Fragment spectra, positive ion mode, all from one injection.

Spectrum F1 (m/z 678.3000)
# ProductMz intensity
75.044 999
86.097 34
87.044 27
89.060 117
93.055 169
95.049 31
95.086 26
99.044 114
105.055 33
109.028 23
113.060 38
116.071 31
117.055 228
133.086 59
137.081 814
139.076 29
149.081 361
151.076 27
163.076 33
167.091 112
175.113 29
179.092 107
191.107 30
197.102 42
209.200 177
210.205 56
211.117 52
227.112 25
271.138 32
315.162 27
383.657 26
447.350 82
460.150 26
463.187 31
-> Low-mass fragments fit 167.091 C6H15O5+, 149.081 C6H13O4+, 137.081 C5H13O4+, 133.086 C6H13O3+, 117.055 C5H9O3+, 99.044 C5H7O2+, 93.055 C3H9O3+, 89.060 C4H9O2+, 75.044 C3H7O2+. Ranked ion formulas (unconfirmed): C34H45N3NaO10+ 0.12. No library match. Elutes at 345 s.

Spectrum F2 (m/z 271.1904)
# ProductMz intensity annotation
79.054 107 C6H7+
81.070 186 C6H9+
85.101 285 C6H13+
95.086 190 C7H11+
97.065 168 C6H9O+
105.070 125 C8H9+
107.086 123 C8H11+
109.065 135 C7H9O+
109.101 99 C8H13+
111.044 168 C6H7O2+
113.060 121 C6H9O2+
113.096 388 C7H13O+
119.086 156 C9H11+
123.080 137 C8H11O+
125.060 135 C7H9O2+
129.055 108 C6H9O3+
133.101 124 C10H13+
137.060 101 C8H9O2+
137.096 109 C9H13O+
147.081 119 C10H11O+
151.076 128
155.107 142 C9H15O2+
161.096 113
161.133 98 C12H17+
165.091 131
175.076 98
179.071 97
179.107 135
193.086 123
193.122 99 C12H17O2+ loss of C3H10O2
193.159 617 C13H21O+ loss of C2H6O3
207.102 112
211.133 117 C12H19O3+ loss of C3H8O
221.154 999 C14H21O2+ loss of CH6O2
235.133 105
239.165 162 C14H23O3+ loss of CH4O
-> Ion C15H27O4+, likely [M+H]+ of C15H26O4; structure open. Elutes at 348 s.

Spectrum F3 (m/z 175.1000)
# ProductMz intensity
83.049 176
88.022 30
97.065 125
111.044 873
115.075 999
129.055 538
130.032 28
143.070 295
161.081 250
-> No formula scored well. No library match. Elutes at 353 s.

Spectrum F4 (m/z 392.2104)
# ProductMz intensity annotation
81.070 262 C6H9+
93.070 221 C7H9+
95.086 172 C7H11+
99.044 173 C5H7O2+
107.085 243 C8H11+
109.065 198 C7H9O+
117.055 741 C5H9O3+
119.086 214 C9H11+
121.065 146 C8H9O+
123.080 152 C8H11O+
133.101 189 C10H13+
137.060 169 C8H9O2+
143.086 149 C11H11+
147.081 176 C10H11O+
149.024 205 C8H5O3+
159.117 156 C12H15+
181.086 154 C10H13O3+
193.159 167 C13H21O+
221.154 999 C14H21O2+
253.180 167 C15H25O3+
311.163 163
314.142 185 C15H24NO4S+ loss of C3H10O2
325.128 153
329.174 160
339.124 152
346.167 157
356.191 210
357.135 150
357.173 269 C18H29O5S+ loss of H2O + NH3
360.145 181
360.255 178
374.161 486
374.205 257
375.141 413
375.186 263
392.209 554 C18H34NO6S+ precursor
-> Best ion formula, uncertain: C18H34NO6S+. Elutes at 358 s.

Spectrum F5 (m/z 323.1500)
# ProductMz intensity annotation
93.070 107 C7H9+
95.049 105 C6H7O+
107.086 92 C8H11+
109.065 131 C7H9O+
119.086 126 C9H11+
123.080 112 C8H11O+
133.101 106 C10H13+
135.080 96 C9H11O+
145.101 123 C11H13+
157.101 131 C12H13+
159.117 112 C12H15+
161.096 142 C11H13O+
171.117 134 C13H15+
173.096 112 C12H13O+
175.112 134 C12H15O+
185.096 96 C13H13O+
185.133 107 C14H17+
187.112 112 C13H15O+
189.091 106 C12H13O2+
189.127 93 C13H17O+
199.112 127 C14H15O+
203.107 132 C13H15O2+
217.122 198 C14H17O2+
227.107 101 C15H15O2+ loss of C2H8O4
231.102 94 C14H15O3+ loss of C3H8O3
231.138 142 C15H19O2+ loss of C2H4O4
241.123 99 C16H17O2+ loss of CH6O4
245.118 161 C15H17O3+ loss of C2H6O3
259.133 210 C16H19O3+ loss of CH2O2 + H2O
263.126 98
277.144 157 C16H21O4+ loss of CH2O2
287.128 148 C17H19O4+ loss of 2 H2O
287.164 133
305.138 311 C17H21O5+ loss of H2O
305.175 147
323.148 999 C17H23O6+ precursor
-> Ion C17H23O6+, likely [M+H]+ of C17H22O6; structure open. Elutes at 362 s.

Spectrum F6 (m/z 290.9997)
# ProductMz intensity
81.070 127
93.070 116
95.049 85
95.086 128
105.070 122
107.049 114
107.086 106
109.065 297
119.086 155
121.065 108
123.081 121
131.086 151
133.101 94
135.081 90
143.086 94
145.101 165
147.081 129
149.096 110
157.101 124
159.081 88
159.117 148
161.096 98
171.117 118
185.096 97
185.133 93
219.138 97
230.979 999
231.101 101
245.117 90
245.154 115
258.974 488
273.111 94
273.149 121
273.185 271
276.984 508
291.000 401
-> Mass differences fit CH4O to 258.974, C2H4O2 to 230.979. Low-mass fragments fit 81.070 C6H9+. No formula scored well. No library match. Elutes at 364 s.

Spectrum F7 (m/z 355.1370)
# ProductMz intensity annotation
83.049 14 C5H7O+
93.070 14 C7H9+
101.060 26 C5H9O2+
105.070 11 C8H9+
107.086 14 C8H11+
109.065 15 C7H9O+
111.044 63 C6H7O2+
119.086 18 C9H11+
123.081 13 C8H11O+
129.055 32 C6H9O3+
133.101 15 C10H13+
135.081 15 C9H11O+
145.101 13 C11H13+
157.101 12 C12H13+
159.080 12 C11H11O+
169.047 278 C6H10NaO4+
171.117 12 C13H15+
175.111 13 C12H15O+
187.097 176 C9H15O4+
189.091 14 C12H13O2+
209.079 174 C9H14NaO4+
217.122 13 C14H17O2+
227.088 15
231.102 14 C14H15O3+
231.138 16
245.117 12
259.133 16
273.149 13
277.144 15
291.160 15
305.139 13
319.154 18
320.157 16
337.165 15
338.167 14
355.137 999 C15H24NaO8+ precursor
-> Tentatively 6-[2-(5-carboxypentanoyloxy)propoxy]-6-oxohexanoic acid, CC(COC(=O)CCCCC(=O)O)OC(=O)CCCCC(=O)O or a related isomer (C15H24O8, [M+Na]+). Elutes at 368 s.
Candidates for C15H24O8 [M+Na]+, with the chance of each: 33% 6-[2-(5-carboxypentanoyloxy)propoxy]-6-oxohexanoic acid, CC(COC(=O)CCCCC(=O)O)OC(=O)CCCCC(=O)O | 5% 6-[3-(5-carboxypentanoyloxy)propoxy]-6-oxohexanoic acid, O=C(O)CCCCC(=O)OCCCOC(=O)CCCCC(=O)O | 62% not listed

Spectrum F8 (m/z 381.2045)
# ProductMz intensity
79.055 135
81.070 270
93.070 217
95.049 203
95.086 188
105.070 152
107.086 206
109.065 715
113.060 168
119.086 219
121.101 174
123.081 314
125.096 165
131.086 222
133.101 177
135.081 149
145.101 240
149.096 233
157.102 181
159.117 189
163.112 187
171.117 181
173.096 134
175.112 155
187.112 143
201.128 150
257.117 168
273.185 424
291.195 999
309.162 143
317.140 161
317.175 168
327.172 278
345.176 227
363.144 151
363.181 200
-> Mass differences fit 3 H2O to 327.172. Low-mass fragments fit 171.117 C13H15+, 163.112 C11H15O+, 159.117 C12H15+, 157.102 C12H13+, 149.096 C10H13O+, 145.101 C11H13+, 135.081 C9H11O+, 133.101 C10H13+, 131.086 C10H11+, 125.096 C8H13O+, 123.081 C8H11O+, 121.101 C9H13+, 119.086 C9H11+, 113.060 C6H9O2+, 109.065 C7H9O+, 107.086 C8H11+, 105.070 C8H9+, 95.086 C7H11+, 95.049 C6H7O+, 93.070 C7H9+, 81.070 C6H9+, 79.055 C6H7+. No formula scored well. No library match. Elutes at 380 s.

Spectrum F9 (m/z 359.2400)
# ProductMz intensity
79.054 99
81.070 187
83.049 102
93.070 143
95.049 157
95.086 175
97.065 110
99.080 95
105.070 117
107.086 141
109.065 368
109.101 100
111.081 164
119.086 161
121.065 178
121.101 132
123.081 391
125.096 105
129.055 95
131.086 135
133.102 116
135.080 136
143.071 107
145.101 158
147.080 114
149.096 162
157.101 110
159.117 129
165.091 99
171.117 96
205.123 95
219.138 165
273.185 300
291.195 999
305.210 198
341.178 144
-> Low-mass fragments fit 171.117 C13H15+, 159.117 C12H15+, 157.101 C12H13+, 149.096 C10H13O+, 145.101 C11H13+, 143.071 C7H11O3+, 135.080 C9H11O+, 133.102 C10H13+, 131.086 C10H11+, 129.055 C6H9O3+, 125.096 C8H13O+, 123.081 C8H11O+, 121.101 C9H13+, 121.065 C8H9O+, 119.086 C9H11+, 111.081 C7H11O+, 109.101 C8H13+, 109.065 C7H9O+, 107.086 C8H11+, 105.070 C8H9+, 99.080 C6H11O+, 97.065 C6H9O+, 95.086 C7H11+, 95.049 C6H7O+, 93.070 C7H9+, 83.049 C5H7O+, 81.070 C6H9+, 79.054 C6H7+. No formula scored well. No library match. Elutes at 394 s.

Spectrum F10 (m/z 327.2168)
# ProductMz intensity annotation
81.070 123 C6H9+
83.049 82 C5H7O+
93.070 122 C7H9+
95.086 135 C7H11+
97.065 87 C6H9O+
105.070 125 C8H9+
107.086 150 C8H11+
109.065 156 C7H9O+
109.101 84 C8H13+
119.086 142 C9H11+
121.065 123 C8H9O+
121.101 88 C9H13+
123.081 370 C8H11O+
125.096 94 C8H13O+
131.085 105 C10H11+
133.101 127 C10H13+
135.080 126 C9H11O+
137.096 89 C9H13O+
145.101 155 C11H13+
147.081 115 C10H11O+
149.096 430 C10H13O+
157.101 96 C12H13+
159.117 84 C12H15+
161.096 144 C11H13O+
163.112 86 C11H15O+
165.091 103 C10H13O2+
175.112 149 C12H15O+
189.091 95
189.128 87
203.107 81
217.159 112 C15H21O+
227.089 117
231.102 86
249.111 83
273.185 199 C18H25O2+ loss of 3 H2O
291.195 999 C18H27O3+ loss of 2 H2O
-> Ion C18H31O5+, likely [M+H]+ of C18H30O5; structure open. Elutes at 395 s.

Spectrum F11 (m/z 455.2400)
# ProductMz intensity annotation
79.054 90 C6H7+
81.070 192 C6H9+
93.070 143 C7H9+
95.049 162 C6H7O+
95.086 121 C7H11+
105.070 108 C8H9+
107.086 124 C8H11+
109.065 587 C7H9O+
113.060 166 C6H9O2+
119.086 126 C9H11+
121.065 120 C8H9O+
121.101 120 C9H13+
123.081 311 C8H11O+
131.086 133 C10H11+
133.101 92 C10H13+
135.081 118 C9H11O+
145.101 159 C11H13+
149.096 195 C10H13O+
157.101 82 C12H13+
159.117 101 C12H15+
161.096 87 C11H13O+
163.112 143 C11H15O+
175.112 96 C12H15O+
217.159 96 C15H21O+
219.138 118 C14H19O2+
221.154 100 C14H21O2+
255.175 106 C18H23O+
273.185 465 C18H25O2+
291.195 999 C18H27O3+
309.162 127
327.172 164
345.182 90 C19H25N2O4+
365.233 255 C21H33O5+ loss of CH2N2O3
401.209 143 C22H29N2O5+ loss of 3 H2O
419.220 192
437.232 170
-> Best ion formula, uncertain: C22H35N2O8+. Another ion of the same compound would help confirm this. Elutes at 396 s.

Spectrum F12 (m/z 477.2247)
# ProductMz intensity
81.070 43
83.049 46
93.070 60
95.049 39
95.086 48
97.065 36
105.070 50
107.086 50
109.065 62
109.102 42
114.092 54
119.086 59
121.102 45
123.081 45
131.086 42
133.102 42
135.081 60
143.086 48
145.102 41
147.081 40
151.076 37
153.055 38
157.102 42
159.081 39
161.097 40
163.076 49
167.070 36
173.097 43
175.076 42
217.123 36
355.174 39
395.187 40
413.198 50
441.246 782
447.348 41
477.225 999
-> Low-mass fragments fit 157.102 C12H13+, 135.081 C9H11O+, 133.102 C10H13+, 131.086 C10H11+, 123.081 C8H11O+, 121.102 C9H13+, 119.086 C9H11+, 114.092 C6H12NO+, 109.102 C8H13+, 109.065 C7H9O+, 107.086 C8H11+, 105.070 C8H9+, 95.086 C7H11+, 93.070 C7H9+, 83.049 C5H7O+, 81.070 C6H9+. No formula scored well. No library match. Elutes at 398 s.

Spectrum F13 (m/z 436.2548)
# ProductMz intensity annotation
81.070 309 C6H9+
87.044 834 C4H7O2+
89.060 999 C4H9O2+
93.070 320 C7H9+
95.049 221 C6H7O+
95.086 216 C7H11+
99.044 951 C5H7O2+
99.080 238 C6H11O+
107.086 315 C8H11+
109.065 265 C7H9O+
117.055 333 C5H9O3+
119.086 240 C9H11+
133.086 804 C6H13O3+
133.102 301 C10H13+
137.060 285 C8H9O2+
147.081 207 C10H11O+
159.117 252 C12H15+
161.097 227 C11H13O+
173.096 226 C12H13O+
295.133 208
341.139 215
341.175 251
355.152 302
355.191 306
359.149 222
373.160 505
373.202 210
383.140 346
383.190 434
387.146 233
400.182 223
401.151 651
401.206 638
418.192 287
419.164 634
419.211 336
-> Best ion formula, uncertain: C20H38NO9+. A better scan would help confirm this. Elutes at 404 s.

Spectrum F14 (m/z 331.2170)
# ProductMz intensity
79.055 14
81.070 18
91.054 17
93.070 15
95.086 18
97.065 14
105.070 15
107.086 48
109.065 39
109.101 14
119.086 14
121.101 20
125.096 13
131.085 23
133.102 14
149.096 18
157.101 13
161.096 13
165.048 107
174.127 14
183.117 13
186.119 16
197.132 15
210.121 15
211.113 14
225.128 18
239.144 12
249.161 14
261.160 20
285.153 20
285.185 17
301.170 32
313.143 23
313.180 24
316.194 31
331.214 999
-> Low-mass fragments fit 133.102 C10H13+, 131.085 C10H11+, 125.096 C8H13O+, 121.101 C9H13+, 119.086 C9H11+, 109.101 C8H13+, 109.065 C7H9O+, 107.086 C8H11+, 105.070 C8H9+, 97.065 C6H9O+, 95.086 C7H11+, 93.070 C7H9+, 91.054 C7H7+, 81.070 C6H9+, 79.055 C6H7+. No formula scored well. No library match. Elutes at 407 s.

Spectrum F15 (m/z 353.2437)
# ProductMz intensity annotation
81.070 82 C6H9+
93.070 107 C7H9+
105.070 60 C8H9+
107.086 120 C8H11+
109.065 68 C7H9O+
119.086 74 C9H11+
121.101 69 C9H13+
123.081 59 C8H11O+
145.101 65 C11H13+
149.096 60 C10H13O+
157.102 56 C12H13+
159.117 71 C12H15+
161.096 63 C11H13O+
173.096 75 C12H13O+
173.133 56 C13H17+
175.112 56 C12H15O+
177.091 56 C11H13O2+
185.069 65
187.113 65 C13H15O+
191.107 58 C12H15O2+
201.128 60
215.107 74
229.123 90
243.139 59 C16H19O2+
247.132 70
257.117 62
271.134 58
275.128 74
289.143 94
289.180 68 C18H25O3+ loss of CH8N2O
294.170 999 C16H24NO4+ loss of C3H9N
307.154 63
317.138 62
317.175 80
335.149 93
353.242 173 C19H33N2O4+ precursor
-> Best ion formula, uncertain: C19H33N2O4+. Another ion of the same compound would help confirm this. Elutes at 409 s.

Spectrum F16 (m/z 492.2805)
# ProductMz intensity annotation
89.060 68 C4H9O2+
93.070 21
105.034 85 C7H5O+
105.070 33
107.086 40 C8H11+
121.065 37
121.101 21
133.086 55 C6H13O3+
133.101 33
135.081 120 C9H11O+
145.102 20
149.060 999 C9H9O2+
173.096 62 C12H13O+
174.100 35
177.091 21
209.117 61 C12H17O3+
210.120 63
457.226 47
-> Tentatively O=C(OCCOCCOCCOCCOCCOCCOCCOCCO)c1ccccc1 (C23H38O10, [M+NH4]+). Elutes at 414 s.
Candidates for C23H38O10 [M+NH4]+, with the chance of each: 65% O=C(OCCOCCOCCOCCOCCOCCOCCOCCO)c1ccccc1 | 35% not listed

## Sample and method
Source given for the study: environmental samples
MS platform: Q Exactive
Material: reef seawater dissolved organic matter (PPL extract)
Extract: solid-phase extraction (PPL)
Setting: coral reef, Moorea
Dataset: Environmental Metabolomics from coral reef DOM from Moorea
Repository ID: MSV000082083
